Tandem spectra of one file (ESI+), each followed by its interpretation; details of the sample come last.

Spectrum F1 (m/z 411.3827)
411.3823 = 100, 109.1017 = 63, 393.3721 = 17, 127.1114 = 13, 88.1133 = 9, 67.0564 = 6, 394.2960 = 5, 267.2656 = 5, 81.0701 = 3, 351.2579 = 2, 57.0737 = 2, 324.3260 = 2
Tentative composition C26H51O3+. This scan alone may not settle the call. Eluted at 273 s.
Peak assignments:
  411.3823 precursor
  393.3721 C26H49O2+ (H2O lost)
  127.1114 C8H15O+
  109.1017 C8H13+
  81.0701 C6H9+

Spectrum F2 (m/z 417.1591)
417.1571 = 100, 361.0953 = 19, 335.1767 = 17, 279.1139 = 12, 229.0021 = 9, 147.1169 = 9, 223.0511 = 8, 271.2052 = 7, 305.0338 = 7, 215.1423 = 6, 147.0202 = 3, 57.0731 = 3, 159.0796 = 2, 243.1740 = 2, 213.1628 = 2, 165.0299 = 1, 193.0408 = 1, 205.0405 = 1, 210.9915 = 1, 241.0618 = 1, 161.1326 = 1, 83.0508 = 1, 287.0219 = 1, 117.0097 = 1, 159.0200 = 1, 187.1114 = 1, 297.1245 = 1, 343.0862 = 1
Likely formula C19H30O6P2 ([M+H]+, ion C19H31O6P2+). Eluted at 274 s.
Peak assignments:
  417.1571 precursor
  361.0953 C15H23O6P2+ (C4H8 lost)
  335.1767 C19H28O3P+ (H3O3P lost)
  305.0338 C11H15O6P2+ (C8H16 lost)
  287.0219 C11H13O5P2+ (C8H18O lost)
  243.1740 C17H23O+ (C2H8O5P2 lost)
  229.0021 C5H11O6P2+ (C14H20 lost)
  215.1423 C15H19O+
  213.1628 C16H21+
  210.9915 C5H9O5P2+
  161.1326 C12H17+
  159.0796 C11H11O+
  147.1169 C11H15+
  147.0202 C5H8O3P+
Chance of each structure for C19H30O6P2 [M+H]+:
  CC(C)(C)c1ccc(OP2OCC3(COP(O)OC3)CO2)c(C(C)(C)C)c1: 49%
  none of these: 51%

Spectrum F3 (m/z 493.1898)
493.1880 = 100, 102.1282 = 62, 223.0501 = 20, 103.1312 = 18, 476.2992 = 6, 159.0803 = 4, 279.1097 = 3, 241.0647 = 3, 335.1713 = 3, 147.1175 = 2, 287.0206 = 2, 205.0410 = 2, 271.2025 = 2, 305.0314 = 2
Tentative composition C25H35O6P2+. This scan alone may not settle the call. Eluted at 275 s.

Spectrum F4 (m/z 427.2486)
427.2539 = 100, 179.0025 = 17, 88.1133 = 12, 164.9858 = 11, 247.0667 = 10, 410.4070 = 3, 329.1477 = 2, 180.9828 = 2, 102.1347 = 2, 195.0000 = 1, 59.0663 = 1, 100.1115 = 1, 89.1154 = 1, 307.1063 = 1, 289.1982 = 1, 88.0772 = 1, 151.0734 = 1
Low-mass fragments fit 100.1115 C6H14N+, 88.1133 C5H14N+. Formula: undetermined. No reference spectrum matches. Eluted at 276 s.

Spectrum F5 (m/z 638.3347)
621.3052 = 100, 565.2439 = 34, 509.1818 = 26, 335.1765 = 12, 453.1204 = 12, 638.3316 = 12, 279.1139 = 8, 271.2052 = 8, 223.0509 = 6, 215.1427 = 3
Tentative composition C33H54NO7P2+. Eluted at 277 s.

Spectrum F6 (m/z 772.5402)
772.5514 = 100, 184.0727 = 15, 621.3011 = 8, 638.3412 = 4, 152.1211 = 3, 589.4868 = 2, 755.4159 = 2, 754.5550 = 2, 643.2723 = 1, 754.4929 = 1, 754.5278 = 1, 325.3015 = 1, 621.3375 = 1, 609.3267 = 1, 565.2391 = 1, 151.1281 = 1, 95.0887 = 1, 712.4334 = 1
Tentatively the lipid PC 34:3;O (C42H78NO9P, [M+H]+). This scan alone may not settle the call. Eluted at 278 s.
Peak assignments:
  772.5514 precursor
  184.0727 C5H15NO4P+

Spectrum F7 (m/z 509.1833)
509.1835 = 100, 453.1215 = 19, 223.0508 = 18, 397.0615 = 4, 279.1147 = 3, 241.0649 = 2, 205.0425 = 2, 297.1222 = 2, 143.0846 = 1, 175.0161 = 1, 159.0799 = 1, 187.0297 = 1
Reads as metal adduct ion. Eluted at 281 s.

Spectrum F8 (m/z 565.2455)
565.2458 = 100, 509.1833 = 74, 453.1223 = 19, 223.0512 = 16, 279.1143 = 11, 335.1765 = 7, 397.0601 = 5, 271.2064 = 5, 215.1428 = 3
Tentative composition C29H43O7P2+. Eluted at 281 s.
Peak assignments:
  565.2458 precursor
  509.1833 C25H35O7P2+ (C4H8 lost)
  453.1223 C21H27O7P2+ (C8H16 lost)
  397.0601 C17H19O7P2+ (C12H24 lost)
  279.1143 C15H20O3P+
  271.2064 C19H27O+
  215.1428 C15H19O+

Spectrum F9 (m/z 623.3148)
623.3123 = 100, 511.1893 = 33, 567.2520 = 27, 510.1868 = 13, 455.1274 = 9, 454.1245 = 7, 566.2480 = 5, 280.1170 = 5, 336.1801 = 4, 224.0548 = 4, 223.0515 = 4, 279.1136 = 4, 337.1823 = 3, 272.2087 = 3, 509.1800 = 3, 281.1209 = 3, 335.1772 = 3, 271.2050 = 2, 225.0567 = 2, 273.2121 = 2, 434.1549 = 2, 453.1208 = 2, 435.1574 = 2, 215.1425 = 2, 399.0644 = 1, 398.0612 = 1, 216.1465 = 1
Tentative composition C33H51O7P2+. The selected precursor is its M+2 isotope peak. Eluted at 281 s.

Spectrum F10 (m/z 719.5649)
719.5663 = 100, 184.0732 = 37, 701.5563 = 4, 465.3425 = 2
Likely formula C39H79N2O7P ([M+H]+, ion C39H80N2O7P+). Eluted at 286 s.
Peak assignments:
  719.5663 precursor
  701.5563 C39H78N2O6P+ (H2O lost)
  465.3425 C23H50N2O5P+
  184.0732 C5H15NO4P+

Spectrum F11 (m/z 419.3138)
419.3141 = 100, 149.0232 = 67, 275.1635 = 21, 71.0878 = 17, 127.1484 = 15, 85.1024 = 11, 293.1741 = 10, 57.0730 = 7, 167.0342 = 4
Likely Diisononyl phthalate, CC(C)CCCCCCOC(=O)c1ccccc1C(=O)OCCCCCCC(C)C or a close isomer (C26H42O4, [M+H]+). Likely class: Benzene and substituted derivatives. Eluted at 287 s.
Peak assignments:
  419.3141 precursor
  293.1741 C17H25O4+ (C9H18 lost)
  275.1635 C17H23O3+ (C9H20O lost)
  167.0342 C8H7O4+
  149.0232 C8H5O3+
  127.1484 C9H19+
  85.1024 C6H13+
Chance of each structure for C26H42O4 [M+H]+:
  Diisononyl phthalate, CC(C)CCCCCCOC(=O)c1ccccc1C(=O)OCCCCCCC(C)C: 76%
  Bis(3,5,5-trimethylhexyl) phthalate, CC(CCOC(=O)c1ccccc1C(=O)OCCC(C)CC(C)(C)C)CC(C)(C)C: 8%
  none of these: 16%

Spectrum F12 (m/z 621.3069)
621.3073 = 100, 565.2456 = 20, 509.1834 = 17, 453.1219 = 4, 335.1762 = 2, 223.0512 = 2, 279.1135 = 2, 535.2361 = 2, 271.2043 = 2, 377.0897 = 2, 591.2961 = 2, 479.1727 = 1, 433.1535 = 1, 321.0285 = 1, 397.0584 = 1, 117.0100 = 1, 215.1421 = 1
Tentative composition C33H51O7P2+. Eluted at 293 s.
Peak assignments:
  621.3073 precursor
  565.2456 C29H43O7P2+ (C4H8 lost)
  535.2361 C28H41O6P2+ (C5H10O lost)
  509.1834 C25H35O7P2+ (C8H16 lost)
  479.1727 C24H33O6P2+ (C9H18O lost)
  453.1219 C21H27O7P2+ (C12H24 lost)
  433.1535 C19H31O7P2+ (C14H20 lost)
  397.0584 C17H19O7P2+
  377.0897 C15H23O7P2+
  321.0285 C11H15O7P2+
  271.2043 C19H27O+
Chance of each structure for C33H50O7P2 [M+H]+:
  CC(C)(C)c1ccc(OP2OCC3(CO2)COP(=O)(Oc2ccc(C(C)(C)C)cc2C(C)(C)C)OC3)c(C(C)(C)C)c1: 39%
  none of these: 61%

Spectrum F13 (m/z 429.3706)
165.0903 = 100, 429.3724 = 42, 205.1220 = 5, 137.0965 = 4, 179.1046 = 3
Likely formula C29H48O2 ([M+H]+, ion C29H49O2+). Likely class: Prenol lipids. Eluted at 294 s.
Peak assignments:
  429.3724 precursor
  205.1220 C13H17O2+
  165.0903 C10H13O2+
Chance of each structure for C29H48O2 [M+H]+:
  Cc1c(C)c2c(c(C)c1O)CCC(C)(C=CCC(C)CCCC(C)CCCC(C)C)O2: 19%
  Cc1c(C)c2c(c(C)c1O)CCC(C)(CCCC(C)CCCC(C)CCC1CC1C)O2: 5%
  C=C(C)C(CCC(C)CCCC(C)C)CCC1(C)CCc2c(C)c(O)c(C)c(C)c2O1: 4%
  CCCCCCCCCCCCCC=CCC1(C)CCc2c(C)c(O)c(C)c(C)c2O1: 3%
  none of these: 69%

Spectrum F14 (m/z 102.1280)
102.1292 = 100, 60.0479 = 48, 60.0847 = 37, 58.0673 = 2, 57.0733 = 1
Tentative composition C6H16N+. Eluted at 296 s.

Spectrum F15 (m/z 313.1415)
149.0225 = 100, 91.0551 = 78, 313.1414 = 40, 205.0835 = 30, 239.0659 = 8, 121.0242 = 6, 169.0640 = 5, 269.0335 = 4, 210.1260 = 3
Likely Benzyl butyl phthalate, CCCCOC(=O)c1ccccc1C(=O)OCc1ccccc1 or a close isomer (C19H20O4, [M+H]+). Likely class: Benzene and substituted derivatives. This scan alone may not settle the call. Eluted at 296 s.
Peak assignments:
  313.1414 precursor
  169.0640 C12H9O+ (C7H12O3 lost)
  149.0225 C8H5O3+ (C11H16O lost)
  91.0551 C7H7+
Chance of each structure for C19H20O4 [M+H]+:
  Benzyl butyl phthalate, CCCCOC(=O)c1ccccc1C(=O)OCc1ccccc1: 79%
  none of these: 21%

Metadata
Source: Homo sapiens
This injection: material: plasma; clinical group: scleroderma, low risk of PAH; treatment: rest; method: reversed-phase LC-MS, positive mode, QTOF
Study: Metabolomics Workbench ST000763 - GNPS - Untargeted metabolomics and lipidomics of scleroderma PAH discovery cohort
Keywords: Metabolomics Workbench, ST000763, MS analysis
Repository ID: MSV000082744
